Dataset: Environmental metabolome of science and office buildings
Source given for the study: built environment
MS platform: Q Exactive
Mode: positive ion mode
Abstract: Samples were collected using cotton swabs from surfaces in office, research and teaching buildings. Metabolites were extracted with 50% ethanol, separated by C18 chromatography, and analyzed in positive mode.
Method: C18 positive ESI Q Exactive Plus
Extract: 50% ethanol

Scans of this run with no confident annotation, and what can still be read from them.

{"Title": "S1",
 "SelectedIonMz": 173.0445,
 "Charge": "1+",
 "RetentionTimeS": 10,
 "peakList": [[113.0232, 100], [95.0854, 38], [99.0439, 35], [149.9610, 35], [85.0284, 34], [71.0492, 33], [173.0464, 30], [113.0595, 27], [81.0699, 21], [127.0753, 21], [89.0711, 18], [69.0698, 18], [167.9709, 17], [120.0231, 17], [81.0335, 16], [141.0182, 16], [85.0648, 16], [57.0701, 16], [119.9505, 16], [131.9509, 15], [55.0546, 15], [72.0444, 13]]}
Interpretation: Losses from the precursor: CH4O to 141.0182, C2H4O2 to 113.0232, C2H2O3 to 99.0439. Ion formula probably C7H9O5+.

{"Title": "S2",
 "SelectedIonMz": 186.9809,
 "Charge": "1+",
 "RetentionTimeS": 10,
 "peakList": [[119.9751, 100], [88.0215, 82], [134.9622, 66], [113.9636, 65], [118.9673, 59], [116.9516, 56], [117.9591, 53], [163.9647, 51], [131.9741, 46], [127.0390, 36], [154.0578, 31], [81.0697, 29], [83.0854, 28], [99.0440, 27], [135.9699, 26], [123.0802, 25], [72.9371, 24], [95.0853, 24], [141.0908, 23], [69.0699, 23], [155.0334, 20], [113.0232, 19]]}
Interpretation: Reads as inorganic or metal-containing ion.

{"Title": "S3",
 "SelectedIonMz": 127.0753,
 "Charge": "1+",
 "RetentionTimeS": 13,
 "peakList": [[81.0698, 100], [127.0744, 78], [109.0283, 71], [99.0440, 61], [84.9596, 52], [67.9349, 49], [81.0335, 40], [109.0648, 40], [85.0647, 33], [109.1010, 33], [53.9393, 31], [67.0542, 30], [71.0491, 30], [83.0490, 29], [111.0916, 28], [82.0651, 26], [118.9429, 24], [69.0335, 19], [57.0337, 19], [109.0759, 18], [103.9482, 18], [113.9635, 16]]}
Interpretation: Losses from the precursor: H2O to 109.0648, C2H4 to 99.0440, CH2O2 to 81.0698, C2H6O to 81.0335. Fragments with one fitting formula: 109.0648 C7H9O+, 99.0440 C5H7O2+, 85.0647 C5H9O+, 81.0698 C6H9+, 81.0335 C5H5O+. No confident formula. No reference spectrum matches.

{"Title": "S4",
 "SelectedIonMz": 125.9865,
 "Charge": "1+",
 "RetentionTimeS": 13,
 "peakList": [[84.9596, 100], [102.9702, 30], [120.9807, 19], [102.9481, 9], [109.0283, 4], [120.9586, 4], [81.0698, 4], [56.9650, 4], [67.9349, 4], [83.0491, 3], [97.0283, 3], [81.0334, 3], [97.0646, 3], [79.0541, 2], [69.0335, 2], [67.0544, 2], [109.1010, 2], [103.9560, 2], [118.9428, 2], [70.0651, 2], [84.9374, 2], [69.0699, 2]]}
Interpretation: Probably not a sample metabolite as such: calcium adduct ion, CaC3H4NO2+.

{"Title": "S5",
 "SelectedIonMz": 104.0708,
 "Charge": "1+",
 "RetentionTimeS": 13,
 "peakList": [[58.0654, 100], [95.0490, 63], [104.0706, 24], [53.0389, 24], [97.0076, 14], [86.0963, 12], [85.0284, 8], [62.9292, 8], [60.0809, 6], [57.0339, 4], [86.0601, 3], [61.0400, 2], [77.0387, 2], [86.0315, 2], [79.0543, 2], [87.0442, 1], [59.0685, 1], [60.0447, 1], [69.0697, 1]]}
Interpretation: Losses from the precursor: CH2O2 to 58.0654. Ion formula probably C4H10NO2+.

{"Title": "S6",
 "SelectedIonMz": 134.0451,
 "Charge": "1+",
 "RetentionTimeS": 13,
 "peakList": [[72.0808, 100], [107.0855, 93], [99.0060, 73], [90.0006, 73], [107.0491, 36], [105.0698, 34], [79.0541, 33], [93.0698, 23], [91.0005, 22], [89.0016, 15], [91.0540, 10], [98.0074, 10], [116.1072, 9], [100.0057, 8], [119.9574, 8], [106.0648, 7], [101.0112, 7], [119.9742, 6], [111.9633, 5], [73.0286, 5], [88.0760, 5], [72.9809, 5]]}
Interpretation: Ion formula probably C4H8NO4+. A better scan would help confirm this. Much of the strong signal is not assigned to this ion.

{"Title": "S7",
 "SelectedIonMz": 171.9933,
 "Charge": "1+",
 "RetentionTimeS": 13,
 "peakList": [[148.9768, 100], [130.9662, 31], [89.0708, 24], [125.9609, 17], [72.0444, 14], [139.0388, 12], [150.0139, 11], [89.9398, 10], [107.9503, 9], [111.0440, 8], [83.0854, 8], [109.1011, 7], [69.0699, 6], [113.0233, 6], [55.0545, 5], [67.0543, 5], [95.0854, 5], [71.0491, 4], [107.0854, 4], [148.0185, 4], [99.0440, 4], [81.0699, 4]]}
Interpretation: Reads as inorganic or metal-containing ion.

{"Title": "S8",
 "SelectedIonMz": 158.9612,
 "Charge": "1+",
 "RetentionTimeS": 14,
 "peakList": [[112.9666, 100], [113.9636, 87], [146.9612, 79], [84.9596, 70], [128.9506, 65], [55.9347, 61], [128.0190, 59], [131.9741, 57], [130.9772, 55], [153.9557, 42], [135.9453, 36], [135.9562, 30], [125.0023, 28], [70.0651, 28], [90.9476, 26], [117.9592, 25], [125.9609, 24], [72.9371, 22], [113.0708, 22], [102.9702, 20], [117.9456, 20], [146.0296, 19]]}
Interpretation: Reads as inorganic or metal-containing ion.
